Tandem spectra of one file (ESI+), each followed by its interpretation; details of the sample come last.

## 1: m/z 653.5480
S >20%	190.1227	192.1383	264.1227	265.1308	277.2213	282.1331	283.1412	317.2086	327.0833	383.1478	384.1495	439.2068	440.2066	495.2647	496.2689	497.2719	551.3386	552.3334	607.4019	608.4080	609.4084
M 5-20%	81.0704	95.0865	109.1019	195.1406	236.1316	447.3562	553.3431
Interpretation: By mass alone: 109.1019 C8H13+, 95.0865 C7H11+, 81.0704 C6H9+. No confident formula. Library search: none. It comes off at 6.8 min.

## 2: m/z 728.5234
S >20%	81.0702 [C6H9+]	95.0856 [C7H11+]	599.5038 [C39H67O4+]	600.5073
M 5-20%	79.0545 [C6H7+]	83.0865 [C6H11+]	91.0553 [C7H7+]	93.0700 [C7H9+]	105.0713	107.0502	107.0856 [C8H11+]	109.1012 [C8H13+]	113.0007 [CH6O4P+]	119.0871	121.1028	123.1168 [C9H15+]	124.0872	133.1029	149.1347	169.0262 [C4H10O5P+]	263.2401	601.5192 [C39H69O4+]	667.5473
Interpretation: Likely CCCCCC=CCC=CCCCCCCCC(=O)OCC(COP(=O)(O)OC)OC(=O)CCCCCCCC=CCC=CCCCCC or a close isomer (C40H71O8P, [M+NH4]+). Confidence 0.72. It comes off at 6.9 min.
Chance of each structure for C40H71O8P [M+NH4]+: CCCCCC=CCC=CCCCCCCCC(=O)OCC(COP(=O)(O)OC)OC(=O)CCCCCCCC=CCC=CCCCCC (0.72) | CCC=CCC=CCC=CCCCCCCCCCC(=O)OC(COC(=O)CCCCCCCC=CCCCCCC)COP(=O)(O)OC (0.03) | not listed (0.25)

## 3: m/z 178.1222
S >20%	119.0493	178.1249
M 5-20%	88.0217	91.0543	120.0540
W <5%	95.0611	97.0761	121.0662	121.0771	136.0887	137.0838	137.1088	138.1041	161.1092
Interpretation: Mass differences fit C3H9N to 119.0493. Tentative formulas, best first: C11H16NO+ (score 0.70, explains 52%). The first would be C11H15NO as [M+H]+. If C11H16NO+: fragments: 119.0493 C8H7O+, 91.0543 C7H7+. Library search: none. It comes off at 6.9 min.

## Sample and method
Organism: Zea mays with Bacillus subtilis
Mass spectrometer: Q-Exactive
Preparation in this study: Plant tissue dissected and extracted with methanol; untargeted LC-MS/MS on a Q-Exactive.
Material: corn plant tissue
Extract: methanol
Treatment: Bacillus subtilis inoculation
Study: Corn-Bacillus Interaction V
Keywords: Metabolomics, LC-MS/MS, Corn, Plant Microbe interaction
